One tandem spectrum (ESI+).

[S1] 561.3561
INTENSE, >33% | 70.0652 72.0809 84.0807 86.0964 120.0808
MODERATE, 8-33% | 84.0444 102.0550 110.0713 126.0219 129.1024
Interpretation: Likely formula C28H49NO7S ([M+NH4]+, ion C28H53N2O7S+). A better scan would help confirm this. (p = 0.76). Observed at 2.6 min.
Peak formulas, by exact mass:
- 129.1024: C6H13N2O+
- 126.0219: C2H8NO3S+
- 120.0808: C8H10N+
- 102.0550: C4H8NO2+
- 86.0964: C5H12N+
- 84.0807: C5H10N+
- 84.0444: C4H6NO+
- 72.0809: C4H10N+
- 70.0652: C4H8N+
Possible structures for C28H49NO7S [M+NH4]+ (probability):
- CCOC1CCC2(C)C(C1)CC(O)C1C2CC(O)C2(C)C(C(C)CCC(=O)NCCS(=O)(=O)O)CCC12 (in silico) (5%)
- CCOC1CC2CC(O)CCC2(C)C2CC(O)C3(C)C(C(C)CCC(=O)NCCS(=O)(=O)O)CCC3C12 (in silico) (5%)
- something else (90%)

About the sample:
Source: Mus musculus
Mass spectrometer: Q Exactive
Sample: treatment: Trypanosoma cruzi infection; material: small intestine tissue; distance from anus: 25 cm; setting: jejunum; health: Chagas disease; method: C8 reverse phase, positive mode, Q Exactive ddMS2; time: 12 days post infection
Title: Mice GIMap Small-Intestine Positive
Repository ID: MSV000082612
